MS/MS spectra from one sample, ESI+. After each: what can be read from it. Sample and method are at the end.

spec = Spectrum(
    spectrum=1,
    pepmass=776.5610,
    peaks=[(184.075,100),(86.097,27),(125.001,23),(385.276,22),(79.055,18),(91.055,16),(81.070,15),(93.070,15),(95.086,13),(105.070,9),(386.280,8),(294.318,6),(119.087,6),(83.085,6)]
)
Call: Best ion formula, uncertain: C45H79NO7P+. Class: Glycerophospholipids. Confidence 0.85. Observed at 414 s.
Peak formulas, by exact mass: m/z 79.055 C6H7+; m/z 81.070 C6H9+; m/z 83.085 C6H11+; m/z 86.097 C5H12N+; m/z 91.055 C7H7+; m/z 93.070 C7H9+; m/z 95.086 C7H11+; m/z 105.070 C8H9+; m/z 119.087 C9H11+; m/z 294.318 C20H40N+; m/z 385.276 C25H37O3+

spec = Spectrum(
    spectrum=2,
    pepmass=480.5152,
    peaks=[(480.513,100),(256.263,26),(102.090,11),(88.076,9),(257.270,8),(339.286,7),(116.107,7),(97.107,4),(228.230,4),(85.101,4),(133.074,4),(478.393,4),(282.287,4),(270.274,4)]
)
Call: C32H66NO+; most likely C32H65NO as [M+H]+. No structure assigned. Class: Fatty Acyls. Confidence 0.74. Observed at 415 s.
Ranked candidates for C32H65NO [M+H]+: N-hexadecylhexadecanamide, CCCCCCCCCCCCCCCCNC(=O)CCCCCCCCCCCCCCC 0.39; N-octadecyltetradecanamide, CCCCCCCCCCCCCCCCCCNC(=O)CCCCCCCCCCCCC 0.07; none of these 0.54
Peak formulas, by exact mass: m/z 85.101 C6H13+; m/z 88.076 C4H10NO+; m/z 102.090 C5H12NO+; m/z 116.107 C6H14NO+; m/z 228.230 C14H30NO+; m/z 256.263 C16H34NO+; m/z 480.513 precursor

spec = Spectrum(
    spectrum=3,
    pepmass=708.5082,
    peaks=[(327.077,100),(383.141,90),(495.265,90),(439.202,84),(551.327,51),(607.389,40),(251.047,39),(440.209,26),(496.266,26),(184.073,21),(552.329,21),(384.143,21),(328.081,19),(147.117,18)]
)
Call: Low-mass fragments fit 147.117 C11H15+. Observed at 417 s.

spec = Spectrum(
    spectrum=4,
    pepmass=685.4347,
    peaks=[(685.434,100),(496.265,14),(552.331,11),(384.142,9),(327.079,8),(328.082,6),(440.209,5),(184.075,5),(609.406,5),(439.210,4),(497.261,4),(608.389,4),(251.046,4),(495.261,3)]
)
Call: Unknown. Observed at 418 s.

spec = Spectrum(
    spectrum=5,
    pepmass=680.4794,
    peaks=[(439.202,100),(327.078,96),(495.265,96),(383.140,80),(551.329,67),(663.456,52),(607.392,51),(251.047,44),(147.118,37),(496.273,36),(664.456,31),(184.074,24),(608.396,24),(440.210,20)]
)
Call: Best ion formula, uncertain: C42H67NO4P+. Class: Organic phosphoric acids and derivatives. Confidence 0.85. Observed at 418 s.
Peak formulas, by exact mass: m/z 147.118 C11H15+; m/z 251.047 C12H12O4P+; m/z 383.140 C22H24O4P+; m/z 439.202 C26H32O4P+; m/z 495.265 C30H40O4P+ (C12H27N lost); m/z 551.329 C34H48O4P+ (C8H19N lost); m/z 607.392 C38H56O4P+ (C4H11N lost); m/z 663.456 C42H64O4P+ (NH3 lost); m/z 664.456 C41H63NO4P+ (CH4 lost)

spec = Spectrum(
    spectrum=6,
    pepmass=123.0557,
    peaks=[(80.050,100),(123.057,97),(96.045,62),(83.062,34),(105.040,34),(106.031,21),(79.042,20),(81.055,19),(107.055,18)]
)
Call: Neutral losses: HCN to 96.045, HNCO to 80.050. Candidate ion formulas, none certain: C6H7N2O+, score 0.96. If right, neutral C6H6N2O, [M+H]+. Assuming C6H7N2O+: peaks explained: 96.045 C5H6NO+, 80.050 C5H6N+. Observed at 478 s.

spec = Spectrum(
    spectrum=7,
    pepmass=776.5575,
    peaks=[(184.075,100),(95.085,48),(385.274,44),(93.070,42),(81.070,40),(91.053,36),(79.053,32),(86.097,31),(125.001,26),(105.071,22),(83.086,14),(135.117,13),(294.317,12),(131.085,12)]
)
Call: Best ion formula, uncertain: C45H79NO7P+. Class: Glycerophospholipids. Confidence 0.85. Observed at 491 s.
Peak formulas, by exact mass: m/z 79.053 C6H7+; m/z 81.070 C6H9+; m/z 83.086 C6H11+; m/z 86.097 C5H12N+; m/z 91.053 C7H7+; m/z 93.070 C7H9+; m/z 95.085 C7H11+; m/z 105.071 C8H9+; m/z 131.085 C10H11+; m/z 135.117 C10H15+; m/z 294.317 C20H40N+

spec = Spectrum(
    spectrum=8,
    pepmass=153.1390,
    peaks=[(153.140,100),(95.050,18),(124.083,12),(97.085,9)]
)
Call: Best ion formula, uncertain: C9H17N2+. A better scan would help confirm this. Observed at 498 s.

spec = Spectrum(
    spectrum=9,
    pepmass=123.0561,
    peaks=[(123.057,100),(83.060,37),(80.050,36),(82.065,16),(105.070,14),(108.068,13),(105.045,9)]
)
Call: [M+H]+ of C6H6N2O; best candidate, uncertain: Nicotinamide, NC(=O)c1cccnc1. Confidence 0.65. Observed at 502 s.
Ranked candidates for C6H6N2O [M+H]+: Nicotinamide, NC(=O)c1cccnc1 0.65; none of these 0.35
Peak formulas, by exact mass: m/z 80.050 C5H6N+ (HNCO lost); m/z 105.045 C6H5N2+ (H2O lost); m/z 123.057 precursor

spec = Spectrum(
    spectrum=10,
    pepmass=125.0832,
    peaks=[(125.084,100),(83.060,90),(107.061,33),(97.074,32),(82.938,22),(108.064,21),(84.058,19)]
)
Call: Best ion formula, uncertain: C5H9N4+. A better scan would help confirm this. Observed at 509 s.

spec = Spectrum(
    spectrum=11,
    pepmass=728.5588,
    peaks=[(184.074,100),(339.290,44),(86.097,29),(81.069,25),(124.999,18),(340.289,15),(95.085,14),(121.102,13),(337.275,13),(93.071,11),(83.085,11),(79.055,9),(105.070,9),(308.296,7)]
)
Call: Best ion formula, uncertain: C41H79NO7P+. Class: Glycerophospholipids. Confidence 0.88. Observed at 511 s.
Peak formulas, by exact mass: m/z 79.055 C6H7+; m/z 81.069 C6H9+; m/z 83.085 C6H11+; m/z 86.097 C5H12N+; m/z 93.071 C7H9+; m/z 95.085 C7H11+; m/z 105.070 C8H9+; m/z 121.102 C9H13+; m/z 308.296 C20H38NO+; m/z 337.275 C21H37O3+; m/z 339.290 C21H39O3+

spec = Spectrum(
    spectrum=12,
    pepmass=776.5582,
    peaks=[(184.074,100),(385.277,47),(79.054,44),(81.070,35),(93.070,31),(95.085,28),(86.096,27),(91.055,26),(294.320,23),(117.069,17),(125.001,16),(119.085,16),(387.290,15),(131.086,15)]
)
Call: Best ion formula, uncertain: C45H79NO7P+. Class: Glycerophospholipids. Confidence 0.85. Observed at 513 s.
Peak formulas, by exact mass: m/z 79.054 C6H7+; m/z 81.070 C6H9+; m/z 86.096 C5H12N+; m/z 91.055 C7H7+; m/z 93.070 C7H9+; m/z 95.085 C7H11+; m/z 117.069 C9H9+; m/z 119.085 C9H11+; m/z 131.086 C10H11+; m/z 387.290 C25H39O3+

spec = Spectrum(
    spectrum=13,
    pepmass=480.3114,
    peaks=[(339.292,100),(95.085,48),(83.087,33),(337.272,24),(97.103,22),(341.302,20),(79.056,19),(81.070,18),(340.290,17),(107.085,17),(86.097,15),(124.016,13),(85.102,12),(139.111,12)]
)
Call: Best ion formula, uncertain: C23H47NO7P+. Class: Glycerophospholipids. Confidence 0.58. Observed at 525 s.
Peak formulas, by exact mass: m/z 79.056 C6H7+; m/z 81.070 C6H9+; m/z 85.102 C6H13+; m/z 86.097 C5H12N+; m/z 95.085 C7H11+; m/z 107.085 C8H11+; m/z 124.016 C2H7NO3P+; m/z 139.111 C9H15O+; m/z 337.272 C21H37O3+ (C2H10NO4P lost); m/z 339.292 C21H39O3+ (C2H8NO4P lost); m/z 341.302 C21H41O3+ (C2H6NO4P lost)

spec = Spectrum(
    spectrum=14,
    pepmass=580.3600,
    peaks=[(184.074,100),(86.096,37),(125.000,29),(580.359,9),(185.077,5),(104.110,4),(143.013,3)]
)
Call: C28H55NO9P+; most likely C28H54NO9P as [M+H]+. No structure assigned. Class: Glycerophospholipids. A better scan would help confirm this. Confidence 0.80. Observed at 528 s.
Peak formulas, by exact mass: m/z 86.096 C5H12N+; m/z 580.359 precursor

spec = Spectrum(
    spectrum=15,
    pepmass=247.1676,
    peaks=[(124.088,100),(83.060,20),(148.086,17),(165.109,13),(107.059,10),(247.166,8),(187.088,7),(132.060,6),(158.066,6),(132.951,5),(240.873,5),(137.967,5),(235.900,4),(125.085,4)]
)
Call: The ion is C12H19N6+. A better scan would help confirm this. Confidence 0.96. Observed at 530 s.
Peak formulas, by exact mass: m/z 83.060 C4H7N2+ (C8H12N4 lost); m/z 107.059 C6H7N2+ (C6H12N4 lost); m/z 124.088 C6H10N3+ (C6H9N3 lost); m/z 148.086 C8H10N3+ (C4H9N3 lost); m/z 247.166 precursor

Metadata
Source: Mus musculus
Acquired on: maXis
Health: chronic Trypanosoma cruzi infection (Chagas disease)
Material: heart tissue
Dataset: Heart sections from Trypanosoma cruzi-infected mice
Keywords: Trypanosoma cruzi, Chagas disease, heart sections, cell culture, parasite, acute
